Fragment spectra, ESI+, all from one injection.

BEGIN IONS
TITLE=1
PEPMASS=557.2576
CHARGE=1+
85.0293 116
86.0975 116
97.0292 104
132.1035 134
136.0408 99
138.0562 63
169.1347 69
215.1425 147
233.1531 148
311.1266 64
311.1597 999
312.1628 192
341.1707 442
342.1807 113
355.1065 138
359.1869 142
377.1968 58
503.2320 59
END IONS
Precursor loses C12H20O10 to 233.1531. Low-mass fragments fit 97.0292 C5H5O2+, 85.0293 C4H5O2+. No formula scored well. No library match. Retention 0.6 min.

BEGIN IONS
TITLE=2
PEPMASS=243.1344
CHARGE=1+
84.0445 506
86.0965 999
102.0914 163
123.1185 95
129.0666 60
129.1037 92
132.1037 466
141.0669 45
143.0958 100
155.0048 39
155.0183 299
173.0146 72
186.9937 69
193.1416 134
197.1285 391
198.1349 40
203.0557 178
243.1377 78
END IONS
Likely formula C11H18N2O4 ([M+H]+, ion C11H19N2O4+). A better scan would help confirm this. Confidence 0.77. Retention 0.7 min.
Annotated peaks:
84.0445: C4H6NO+
86.0965: C5H12N+
102.0914: C5H12NO+
129.0666: C5H9N2O2+
197.1285: C10H17N2O2+ (CH2O2 lost)
Ranked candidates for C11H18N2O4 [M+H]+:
3-(5-butan-2-yl-3,6-dioxopiperazin-2-yl)propanoic acid, CCC(C)C1NC(=O)C(CCC(=O)O)NC1=O: 7%
PyroglutamylIsoleucine, CCC(C)C(NC(=O)C1CCC(=O)N1)C(=O)O: 5%
Pyroglutamylleucine, CC(C)CC(NC(=O)C1CCC(=O)N1)C(=O)O: 5%
none of these: 83%

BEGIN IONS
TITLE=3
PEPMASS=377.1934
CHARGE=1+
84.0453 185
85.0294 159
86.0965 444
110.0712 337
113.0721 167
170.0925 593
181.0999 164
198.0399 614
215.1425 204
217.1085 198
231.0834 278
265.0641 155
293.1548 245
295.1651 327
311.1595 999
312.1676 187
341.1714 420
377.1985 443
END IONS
Best ion formula, uncertain: C16H29N2O8+. This ion alone may not settle the call. Confidence 0.64. Retention 0.6 min.
Annotated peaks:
84.0453: C4H6NO+
85.0294: C4H5O2+
86.0965: C5H12N+
198.0399: C8H8NO5+
215.1425: C15H19O+
231.0834: C5H15N2O8+
295.1651: C15H23N2O4+ (CH6O4 lost)
311.1595: C15H23N2O5+ (CH6O3 lost)
312.1676: C15H24N2O5+•
341.1714: C16H25N2O6+ (2 H2O lost)

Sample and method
Species: Zea mays with Bacillus subtilis
Instrument: Q-Exactive
Preparation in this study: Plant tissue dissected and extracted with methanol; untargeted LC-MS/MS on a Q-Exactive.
Material: corn plant tissue
Extract: methanol
Treatment: Bacillus subtilis inoculation
Project: Corn-Bacillus Interaction V
